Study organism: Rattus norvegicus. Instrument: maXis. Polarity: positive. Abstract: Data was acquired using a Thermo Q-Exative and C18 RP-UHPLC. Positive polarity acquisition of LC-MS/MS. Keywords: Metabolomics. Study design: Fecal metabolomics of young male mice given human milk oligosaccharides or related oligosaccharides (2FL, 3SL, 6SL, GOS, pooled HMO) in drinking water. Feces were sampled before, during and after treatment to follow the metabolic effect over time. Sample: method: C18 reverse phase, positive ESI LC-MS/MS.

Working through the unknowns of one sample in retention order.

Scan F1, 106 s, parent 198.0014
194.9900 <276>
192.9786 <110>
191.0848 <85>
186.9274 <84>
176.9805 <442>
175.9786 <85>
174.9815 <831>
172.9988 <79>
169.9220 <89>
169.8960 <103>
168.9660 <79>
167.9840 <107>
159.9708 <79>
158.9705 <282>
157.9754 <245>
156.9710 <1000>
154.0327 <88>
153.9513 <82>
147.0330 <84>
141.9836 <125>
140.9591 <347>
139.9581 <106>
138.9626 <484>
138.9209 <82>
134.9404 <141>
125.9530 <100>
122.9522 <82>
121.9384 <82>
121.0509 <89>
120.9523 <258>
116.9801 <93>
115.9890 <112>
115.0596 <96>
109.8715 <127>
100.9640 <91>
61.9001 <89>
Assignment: Likely inorganic or metal-containing ion.

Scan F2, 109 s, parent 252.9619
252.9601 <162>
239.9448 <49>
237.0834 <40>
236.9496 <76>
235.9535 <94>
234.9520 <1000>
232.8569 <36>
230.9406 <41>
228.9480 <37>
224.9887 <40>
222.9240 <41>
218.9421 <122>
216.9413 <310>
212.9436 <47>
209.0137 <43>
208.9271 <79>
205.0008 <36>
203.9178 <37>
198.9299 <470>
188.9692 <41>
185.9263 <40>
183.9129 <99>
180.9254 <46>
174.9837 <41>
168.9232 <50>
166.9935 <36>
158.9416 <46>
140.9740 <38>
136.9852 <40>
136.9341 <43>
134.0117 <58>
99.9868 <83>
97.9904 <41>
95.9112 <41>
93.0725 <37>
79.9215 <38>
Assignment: Likely inorganic or metal-containing ion.

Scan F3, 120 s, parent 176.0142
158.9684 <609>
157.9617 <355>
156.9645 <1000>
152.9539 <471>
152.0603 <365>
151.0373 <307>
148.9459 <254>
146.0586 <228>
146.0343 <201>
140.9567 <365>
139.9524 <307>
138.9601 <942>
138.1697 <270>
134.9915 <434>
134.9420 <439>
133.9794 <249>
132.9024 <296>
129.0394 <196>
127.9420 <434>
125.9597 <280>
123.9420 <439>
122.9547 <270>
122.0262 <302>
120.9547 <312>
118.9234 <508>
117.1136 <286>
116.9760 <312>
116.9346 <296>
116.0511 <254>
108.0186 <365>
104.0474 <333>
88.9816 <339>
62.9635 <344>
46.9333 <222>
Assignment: Likely inorganic or metal-containing ion.

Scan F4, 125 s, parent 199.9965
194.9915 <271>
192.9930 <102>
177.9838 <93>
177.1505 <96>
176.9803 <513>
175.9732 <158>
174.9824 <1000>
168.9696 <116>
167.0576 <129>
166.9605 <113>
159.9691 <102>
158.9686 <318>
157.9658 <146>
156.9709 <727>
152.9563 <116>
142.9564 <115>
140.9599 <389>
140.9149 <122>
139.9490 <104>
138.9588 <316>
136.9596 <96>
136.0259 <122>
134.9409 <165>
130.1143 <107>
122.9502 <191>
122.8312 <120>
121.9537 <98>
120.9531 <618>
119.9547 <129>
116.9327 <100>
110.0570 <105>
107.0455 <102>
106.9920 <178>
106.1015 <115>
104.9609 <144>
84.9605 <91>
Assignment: Likely inorganic or metal-containing ion.

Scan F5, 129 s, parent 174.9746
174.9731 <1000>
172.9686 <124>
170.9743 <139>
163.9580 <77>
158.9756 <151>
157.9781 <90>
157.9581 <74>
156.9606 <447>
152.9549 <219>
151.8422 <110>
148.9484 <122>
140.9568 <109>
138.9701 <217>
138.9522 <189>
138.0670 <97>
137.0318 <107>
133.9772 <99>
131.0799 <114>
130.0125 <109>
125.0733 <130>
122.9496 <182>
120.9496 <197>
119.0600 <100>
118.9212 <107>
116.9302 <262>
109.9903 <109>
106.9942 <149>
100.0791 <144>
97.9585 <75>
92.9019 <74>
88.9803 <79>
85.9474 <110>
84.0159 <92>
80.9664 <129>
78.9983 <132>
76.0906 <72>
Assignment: Likely inorganic or metal-containing ion.

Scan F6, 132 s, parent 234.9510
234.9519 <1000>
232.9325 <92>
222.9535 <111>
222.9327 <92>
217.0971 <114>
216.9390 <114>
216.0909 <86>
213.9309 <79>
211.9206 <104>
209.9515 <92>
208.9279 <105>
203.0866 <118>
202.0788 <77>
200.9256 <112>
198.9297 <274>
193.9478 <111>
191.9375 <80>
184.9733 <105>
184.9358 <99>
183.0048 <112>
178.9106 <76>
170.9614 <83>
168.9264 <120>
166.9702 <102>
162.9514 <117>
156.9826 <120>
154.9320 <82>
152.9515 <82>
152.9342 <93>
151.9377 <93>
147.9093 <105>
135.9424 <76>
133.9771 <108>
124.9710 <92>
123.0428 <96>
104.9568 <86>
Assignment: Likely inorganic or metal-containing ion.

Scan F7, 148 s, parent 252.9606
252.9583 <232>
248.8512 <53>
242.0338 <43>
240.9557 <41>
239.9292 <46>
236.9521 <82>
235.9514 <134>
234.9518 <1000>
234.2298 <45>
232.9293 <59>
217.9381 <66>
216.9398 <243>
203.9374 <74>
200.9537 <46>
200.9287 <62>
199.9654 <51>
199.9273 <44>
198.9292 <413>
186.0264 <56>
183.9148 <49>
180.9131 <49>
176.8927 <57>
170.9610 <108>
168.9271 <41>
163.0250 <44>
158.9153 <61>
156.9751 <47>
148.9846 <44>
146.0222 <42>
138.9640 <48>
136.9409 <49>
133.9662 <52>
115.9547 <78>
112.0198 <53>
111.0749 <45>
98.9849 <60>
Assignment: Likely inorganic or metal-containing ion.

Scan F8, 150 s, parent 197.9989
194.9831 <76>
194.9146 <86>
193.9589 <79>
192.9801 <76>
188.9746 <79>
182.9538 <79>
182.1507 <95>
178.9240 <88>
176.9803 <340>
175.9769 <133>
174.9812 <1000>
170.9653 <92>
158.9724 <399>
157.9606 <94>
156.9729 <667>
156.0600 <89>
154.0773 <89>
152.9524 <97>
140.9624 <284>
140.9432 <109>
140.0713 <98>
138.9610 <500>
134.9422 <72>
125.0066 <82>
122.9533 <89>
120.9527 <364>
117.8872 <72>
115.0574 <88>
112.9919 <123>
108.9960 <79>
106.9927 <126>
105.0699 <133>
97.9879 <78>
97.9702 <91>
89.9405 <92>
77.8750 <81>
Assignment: Likely inorganic or metal-containing ion.

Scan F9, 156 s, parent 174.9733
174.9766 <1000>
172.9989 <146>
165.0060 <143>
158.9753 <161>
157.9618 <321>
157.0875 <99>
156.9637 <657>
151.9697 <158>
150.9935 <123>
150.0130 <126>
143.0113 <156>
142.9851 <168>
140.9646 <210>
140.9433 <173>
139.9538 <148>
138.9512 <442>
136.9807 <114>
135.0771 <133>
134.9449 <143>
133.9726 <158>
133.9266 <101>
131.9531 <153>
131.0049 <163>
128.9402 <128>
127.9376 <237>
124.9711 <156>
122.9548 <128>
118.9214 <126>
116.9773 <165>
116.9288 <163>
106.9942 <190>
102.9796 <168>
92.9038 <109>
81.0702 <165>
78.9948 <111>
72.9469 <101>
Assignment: Likely inorganic or metal-containing ion.

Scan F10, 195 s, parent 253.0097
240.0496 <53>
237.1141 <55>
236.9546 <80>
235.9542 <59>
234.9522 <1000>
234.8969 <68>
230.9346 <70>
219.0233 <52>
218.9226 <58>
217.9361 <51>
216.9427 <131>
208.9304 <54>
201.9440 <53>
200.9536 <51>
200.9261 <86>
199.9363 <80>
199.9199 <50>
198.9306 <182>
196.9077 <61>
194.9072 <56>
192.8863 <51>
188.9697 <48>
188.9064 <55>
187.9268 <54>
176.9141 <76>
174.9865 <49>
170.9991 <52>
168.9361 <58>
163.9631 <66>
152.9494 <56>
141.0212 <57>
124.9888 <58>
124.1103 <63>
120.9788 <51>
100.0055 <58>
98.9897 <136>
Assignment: Likely inorganic or metal-containing ion.

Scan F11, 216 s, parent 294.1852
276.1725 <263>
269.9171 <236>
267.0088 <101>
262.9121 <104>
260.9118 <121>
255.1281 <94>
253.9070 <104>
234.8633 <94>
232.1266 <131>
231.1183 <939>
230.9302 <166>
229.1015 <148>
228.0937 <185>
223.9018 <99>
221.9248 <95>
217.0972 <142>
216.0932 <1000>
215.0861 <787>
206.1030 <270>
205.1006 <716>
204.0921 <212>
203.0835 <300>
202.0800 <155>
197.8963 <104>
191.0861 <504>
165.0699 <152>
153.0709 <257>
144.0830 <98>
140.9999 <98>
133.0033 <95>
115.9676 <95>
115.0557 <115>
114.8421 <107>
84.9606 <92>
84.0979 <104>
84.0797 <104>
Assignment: The ion is C20H24NO+.

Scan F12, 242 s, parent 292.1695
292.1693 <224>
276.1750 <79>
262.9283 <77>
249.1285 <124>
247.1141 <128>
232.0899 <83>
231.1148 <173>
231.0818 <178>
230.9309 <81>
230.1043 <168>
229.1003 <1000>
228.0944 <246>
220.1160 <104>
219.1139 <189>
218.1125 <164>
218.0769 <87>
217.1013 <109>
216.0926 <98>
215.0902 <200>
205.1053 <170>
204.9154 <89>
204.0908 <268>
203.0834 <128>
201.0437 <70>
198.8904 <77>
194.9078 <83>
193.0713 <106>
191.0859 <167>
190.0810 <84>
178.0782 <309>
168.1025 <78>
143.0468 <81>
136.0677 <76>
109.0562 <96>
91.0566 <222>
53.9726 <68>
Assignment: Ion formula probably C20H22NO+. A better scan would help confirm this.

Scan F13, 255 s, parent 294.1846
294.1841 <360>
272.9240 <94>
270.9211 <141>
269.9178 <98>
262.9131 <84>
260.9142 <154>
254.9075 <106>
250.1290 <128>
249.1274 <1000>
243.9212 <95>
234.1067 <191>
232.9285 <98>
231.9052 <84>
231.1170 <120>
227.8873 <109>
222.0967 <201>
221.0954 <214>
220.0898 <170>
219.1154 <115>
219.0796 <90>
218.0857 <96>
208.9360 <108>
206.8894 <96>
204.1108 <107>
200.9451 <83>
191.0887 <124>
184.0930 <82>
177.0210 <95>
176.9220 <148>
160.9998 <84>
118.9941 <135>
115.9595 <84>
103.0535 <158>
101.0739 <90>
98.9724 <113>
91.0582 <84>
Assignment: The ion is C20H24NO+. A better scan would help confirm this.

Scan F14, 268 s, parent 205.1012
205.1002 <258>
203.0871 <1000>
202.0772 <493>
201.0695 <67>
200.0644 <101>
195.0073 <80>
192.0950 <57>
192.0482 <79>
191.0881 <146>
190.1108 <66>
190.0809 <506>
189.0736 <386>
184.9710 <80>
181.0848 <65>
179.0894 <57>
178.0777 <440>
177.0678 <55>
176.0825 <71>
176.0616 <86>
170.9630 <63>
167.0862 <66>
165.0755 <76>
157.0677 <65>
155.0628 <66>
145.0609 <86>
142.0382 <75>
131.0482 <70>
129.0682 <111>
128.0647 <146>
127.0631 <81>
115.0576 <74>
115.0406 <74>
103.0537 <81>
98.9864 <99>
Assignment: Ion formula probably C16H13+. A better scan would help confirm this.

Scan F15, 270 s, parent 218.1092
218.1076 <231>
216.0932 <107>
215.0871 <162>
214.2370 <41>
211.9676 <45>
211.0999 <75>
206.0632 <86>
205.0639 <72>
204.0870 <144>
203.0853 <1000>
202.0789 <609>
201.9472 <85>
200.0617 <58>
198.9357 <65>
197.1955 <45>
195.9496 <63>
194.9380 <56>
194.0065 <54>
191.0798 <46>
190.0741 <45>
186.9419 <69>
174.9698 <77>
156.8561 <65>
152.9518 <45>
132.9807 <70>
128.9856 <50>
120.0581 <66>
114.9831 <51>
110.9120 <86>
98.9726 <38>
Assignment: Likely metal adduct ion.

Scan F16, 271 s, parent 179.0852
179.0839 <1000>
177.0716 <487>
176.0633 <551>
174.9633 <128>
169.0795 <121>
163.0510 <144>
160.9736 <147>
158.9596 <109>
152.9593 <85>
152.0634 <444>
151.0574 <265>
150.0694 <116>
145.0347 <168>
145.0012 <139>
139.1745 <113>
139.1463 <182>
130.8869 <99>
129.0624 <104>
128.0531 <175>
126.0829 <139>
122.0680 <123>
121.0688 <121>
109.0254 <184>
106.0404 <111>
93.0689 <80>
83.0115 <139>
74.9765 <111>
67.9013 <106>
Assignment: The ion is C14H11+. A better scan would help confirm this.
